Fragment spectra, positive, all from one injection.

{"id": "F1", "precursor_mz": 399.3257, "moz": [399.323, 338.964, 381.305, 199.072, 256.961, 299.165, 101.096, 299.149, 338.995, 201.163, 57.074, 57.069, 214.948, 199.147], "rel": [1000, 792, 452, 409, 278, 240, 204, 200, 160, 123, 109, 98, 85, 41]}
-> Tentative composition C27H43O2+. This spectrum alone may not be enough to confirm it. Eluted at 197 s.

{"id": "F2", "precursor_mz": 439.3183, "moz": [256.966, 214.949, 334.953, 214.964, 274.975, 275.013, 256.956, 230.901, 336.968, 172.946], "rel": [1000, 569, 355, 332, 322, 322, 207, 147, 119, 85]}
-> Tentative composition C27H44NaO3+. Another ion of the same compound would help confirm this. Eluted at 197 s.

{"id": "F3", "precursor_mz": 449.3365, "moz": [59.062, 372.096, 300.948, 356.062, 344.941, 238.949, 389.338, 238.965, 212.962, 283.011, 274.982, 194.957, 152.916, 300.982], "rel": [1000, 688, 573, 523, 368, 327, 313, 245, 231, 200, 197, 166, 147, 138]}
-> Tentative composition C26H45N2O4+. Another ion of the same compound would help confirm this. Eluted at 198 s.

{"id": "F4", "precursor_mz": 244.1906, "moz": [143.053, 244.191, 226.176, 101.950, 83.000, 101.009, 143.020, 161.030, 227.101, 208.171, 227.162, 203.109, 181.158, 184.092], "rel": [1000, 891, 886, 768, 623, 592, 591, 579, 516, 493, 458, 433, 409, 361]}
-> Tentative composition C13H26NO3+. Much of the strong signal is not assigned to this ion. Eluted at 200 s.

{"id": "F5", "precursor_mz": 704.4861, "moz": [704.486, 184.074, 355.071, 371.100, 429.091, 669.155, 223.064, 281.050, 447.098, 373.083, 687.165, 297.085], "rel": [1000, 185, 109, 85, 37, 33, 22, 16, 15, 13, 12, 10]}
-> [M+H]+ of PS O-31:2, C37H70NO9P. Eluted at 201 s.

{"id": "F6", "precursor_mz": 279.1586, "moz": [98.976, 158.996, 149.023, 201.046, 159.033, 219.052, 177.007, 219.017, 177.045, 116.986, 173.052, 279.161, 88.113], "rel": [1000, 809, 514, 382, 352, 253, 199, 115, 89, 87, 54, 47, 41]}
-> Likely calcium adduct ion: CaC10H27N2O4+. Eluted at 210 s.

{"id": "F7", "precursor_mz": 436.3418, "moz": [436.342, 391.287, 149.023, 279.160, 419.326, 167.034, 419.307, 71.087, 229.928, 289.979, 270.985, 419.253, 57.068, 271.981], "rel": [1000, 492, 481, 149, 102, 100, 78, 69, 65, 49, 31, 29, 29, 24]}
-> Tentative composition C26H46NO4+. This scan alone may not settle the call. Eluted at 212 s.

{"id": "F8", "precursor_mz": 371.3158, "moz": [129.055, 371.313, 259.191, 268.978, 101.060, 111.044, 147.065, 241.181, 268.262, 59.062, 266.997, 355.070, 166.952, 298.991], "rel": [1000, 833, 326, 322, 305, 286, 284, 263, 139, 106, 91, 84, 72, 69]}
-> The ion is C22H43O4+. This scan alone may not settle the call. Eluted at 214 s.
Peaks:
- 371.313 C22H43O4+ precursor
- 259.191 C14H27O4+
- 147.065 C6H11O4+
- 129.055 C6H9O3+
- 111.044 C6H7O2+
- 101.060 C5H9O2+

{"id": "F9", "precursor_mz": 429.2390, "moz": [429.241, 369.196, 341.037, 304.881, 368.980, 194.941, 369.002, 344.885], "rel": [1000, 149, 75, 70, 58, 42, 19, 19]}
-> Tentative composition C24H38KO4+. Another ion of the same compound would help confirm this. Eluted at 227 s.

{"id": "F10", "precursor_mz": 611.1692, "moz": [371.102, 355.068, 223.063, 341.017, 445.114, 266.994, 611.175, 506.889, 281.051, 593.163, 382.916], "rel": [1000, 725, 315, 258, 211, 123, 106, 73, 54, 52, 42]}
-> Likely siloxane background ion. Eluted at 239 s.

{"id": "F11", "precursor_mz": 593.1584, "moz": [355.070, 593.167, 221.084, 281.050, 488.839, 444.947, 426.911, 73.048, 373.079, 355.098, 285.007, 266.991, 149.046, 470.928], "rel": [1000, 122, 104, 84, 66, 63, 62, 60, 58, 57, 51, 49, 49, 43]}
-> Likely siloxane background ion. Eluted at 241 s.

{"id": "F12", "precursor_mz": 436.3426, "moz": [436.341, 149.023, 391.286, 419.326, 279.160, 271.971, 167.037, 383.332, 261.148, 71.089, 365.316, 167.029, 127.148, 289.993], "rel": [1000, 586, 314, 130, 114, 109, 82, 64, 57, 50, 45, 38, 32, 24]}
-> Tentative composition C26H46NO4+. Another ion of the same compound would help confirm this. Eluted at 247 s.
Peaks:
- 436.341 C26H46NO4+ precursor
- 391.286 C24H39O4+ (C2H7N lost)
- 279.160 C16H23O4+
- 149.023 C8H5O3+
- 127.148 C9H19+

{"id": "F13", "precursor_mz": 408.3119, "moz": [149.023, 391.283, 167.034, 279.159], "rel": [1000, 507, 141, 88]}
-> Likely formula C24H38O4 ([M+NH4]+, ion C24H42NO4+). Eluted at 252 s.
Structure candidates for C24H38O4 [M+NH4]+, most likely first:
- Bis(2-ethylhexyl) terephthalate, CCCCC(CC)COC(=O)c1ccc(C(=O)OCC(CC)CCCC)cc1, p=30%
- bis(2-ethylhexyl) benzene-1,3-dicarboxylate, CCCCC(CC)COC(=O)c1cccc(C(=O)OCC(CC)CCCC)c1, p=9%
- dioctyl benzene-1,4-dicarboxylate, CCCCCCCCOC(=O)c1ccc(C(=O)OCCCCCCCC)cc1, p=6%
- bis(6-methylheptyl) benzene-1,3-dicarboxylate, CC(C)CCCCCOC(=O)c1cccc(C(=O)OCCCCCC(C)C)c1, p=4%
- dioctyl benzene-1,3-dicarboxylate, CCCCCCCCOC(=O)c1cccc(C(=O)OCCCCCCCC)c1, p=4%
- something else, p=47%
Peaks:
- 391.283 C24H39O4+ (NH3 lost)
- 279.159 C16H23O4+
- 167.034 C8H7O4+
- 149.023 C8H5O3+

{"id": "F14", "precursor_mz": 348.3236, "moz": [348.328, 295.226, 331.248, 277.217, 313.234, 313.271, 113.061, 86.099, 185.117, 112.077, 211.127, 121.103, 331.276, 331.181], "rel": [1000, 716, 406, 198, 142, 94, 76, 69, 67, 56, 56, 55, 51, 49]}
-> No confident formula. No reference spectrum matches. Eluted at 255 s.

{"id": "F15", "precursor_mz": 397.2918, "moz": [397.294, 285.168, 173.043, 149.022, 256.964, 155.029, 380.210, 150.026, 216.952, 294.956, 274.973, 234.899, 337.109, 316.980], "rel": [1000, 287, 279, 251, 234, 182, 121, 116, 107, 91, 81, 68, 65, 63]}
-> No confident formula. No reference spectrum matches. Eluted at 256 s.

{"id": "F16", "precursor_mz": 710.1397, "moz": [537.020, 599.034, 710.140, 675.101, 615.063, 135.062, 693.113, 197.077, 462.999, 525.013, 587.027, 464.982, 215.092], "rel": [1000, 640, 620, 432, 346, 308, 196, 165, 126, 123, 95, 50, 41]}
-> Precursor loses NH3 to 693.113, H2O + NH3 to 675.101. No confident formula. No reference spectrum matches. Eluted at 259 s.

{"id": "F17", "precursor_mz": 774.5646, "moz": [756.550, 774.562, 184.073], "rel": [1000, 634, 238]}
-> Probably PC 34:2;O, C42H80NO9P, as [M+H]+. Eluted at 264 s.
Peaks:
- 774.562 C42H81NO9P+ precursor
- 756.550 C42H79NO8P+ (H2O lost)
- 184.073 C5H15NO4P+

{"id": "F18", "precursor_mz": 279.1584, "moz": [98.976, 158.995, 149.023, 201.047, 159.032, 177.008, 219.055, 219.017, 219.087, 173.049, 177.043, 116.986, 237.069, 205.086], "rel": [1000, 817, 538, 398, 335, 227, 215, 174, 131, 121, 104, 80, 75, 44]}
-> Likely calcium adduct ion: CaC10H27N2O4+. Eluted at 268 s.

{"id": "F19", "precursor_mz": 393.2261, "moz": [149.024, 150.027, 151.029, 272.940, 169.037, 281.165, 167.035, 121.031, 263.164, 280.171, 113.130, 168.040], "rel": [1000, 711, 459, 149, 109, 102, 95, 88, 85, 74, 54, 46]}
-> Tentative composition C22H33O6+. This spectrum alone may not be enough to confirm it. Eluted at 268 s.

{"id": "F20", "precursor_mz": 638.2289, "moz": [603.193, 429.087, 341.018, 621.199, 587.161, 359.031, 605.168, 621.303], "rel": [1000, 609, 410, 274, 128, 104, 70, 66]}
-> Likely siloxane background ion. Eluted at 274 s.

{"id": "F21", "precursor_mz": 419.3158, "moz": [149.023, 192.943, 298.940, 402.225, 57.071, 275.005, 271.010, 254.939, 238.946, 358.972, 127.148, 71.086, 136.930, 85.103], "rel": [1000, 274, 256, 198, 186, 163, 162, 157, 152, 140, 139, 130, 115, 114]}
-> Low-mass fragments fit 127.148 C9H19+, 71.086 C5H11+. No confident formula. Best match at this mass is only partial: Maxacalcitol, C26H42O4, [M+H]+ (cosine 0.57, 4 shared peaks). Eluted at 276 s.

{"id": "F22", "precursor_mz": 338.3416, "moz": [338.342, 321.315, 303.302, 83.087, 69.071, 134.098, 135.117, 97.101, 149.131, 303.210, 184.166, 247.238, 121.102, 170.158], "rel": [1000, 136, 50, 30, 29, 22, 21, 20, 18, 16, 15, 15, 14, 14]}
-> The ion is C22H44NO+. This scan alone may not settle the call. Eluted at 278 s.

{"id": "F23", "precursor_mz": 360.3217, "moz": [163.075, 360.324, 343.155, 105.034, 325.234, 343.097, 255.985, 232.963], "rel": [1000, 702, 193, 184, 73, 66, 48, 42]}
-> Ranked ion formulas (unconfirmed): C19H42N3O3+ (score 0.08, explains 34%). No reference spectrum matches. Eluted at 279 s.

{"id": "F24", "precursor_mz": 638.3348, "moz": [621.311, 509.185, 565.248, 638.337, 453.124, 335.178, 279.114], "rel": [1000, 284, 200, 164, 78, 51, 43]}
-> Tentative composition C33H54NO7P2+. Eluted at 286 s.
Structure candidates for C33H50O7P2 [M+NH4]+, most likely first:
- CC(C)(C)c1ccc(OP2OCC3(CO2)COP(=O)(Oc2ccc(C(C)(C)C)cc2C(C)(C)C)OC3)c(C(C)(C)C)c1, p=39%
- something else, p=61%
Peaks:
- 638.337 C33H54NO7P2+ precursor
- 621.311 C33H51O7P2+ (NH3 lost)
- 565.248 C29H43O7P2+ (C4H11N lost)
- 509.185 C25H35O7P2+
- 453.124 C21H27O7P2+
- 279.114 C15H20O3P+

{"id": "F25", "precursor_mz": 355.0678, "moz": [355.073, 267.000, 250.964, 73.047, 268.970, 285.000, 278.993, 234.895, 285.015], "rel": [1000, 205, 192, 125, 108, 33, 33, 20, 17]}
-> Likely siloxane background ion. Eluted at 290 s.

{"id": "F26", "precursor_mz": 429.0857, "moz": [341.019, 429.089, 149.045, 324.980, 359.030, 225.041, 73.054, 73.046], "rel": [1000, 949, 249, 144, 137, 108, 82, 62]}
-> Likely siloxane background ion. Eluted at 290 s.

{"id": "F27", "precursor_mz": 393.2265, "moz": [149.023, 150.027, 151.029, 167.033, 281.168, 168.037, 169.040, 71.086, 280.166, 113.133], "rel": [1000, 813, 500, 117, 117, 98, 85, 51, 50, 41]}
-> Tentative composition C22H33O6+. This spectrum alone may not be enough to confirm it. Eluted at 304 s.

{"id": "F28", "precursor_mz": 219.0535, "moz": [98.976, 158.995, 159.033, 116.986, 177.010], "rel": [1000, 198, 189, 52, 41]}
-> Likely metal adduct ion. Eluted at 305 s.

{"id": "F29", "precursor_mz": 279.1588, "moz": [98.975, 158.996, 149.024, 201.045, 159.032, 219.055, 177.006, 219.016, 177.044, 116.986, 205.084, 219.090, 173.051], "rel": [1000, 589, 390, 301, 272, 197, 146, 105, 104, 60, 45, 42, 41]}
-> Likely calcium adduct ion: CaC10H27N2O4+. Eluted at 305 s.

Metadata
Sample: run type: pooled QC
Dataset: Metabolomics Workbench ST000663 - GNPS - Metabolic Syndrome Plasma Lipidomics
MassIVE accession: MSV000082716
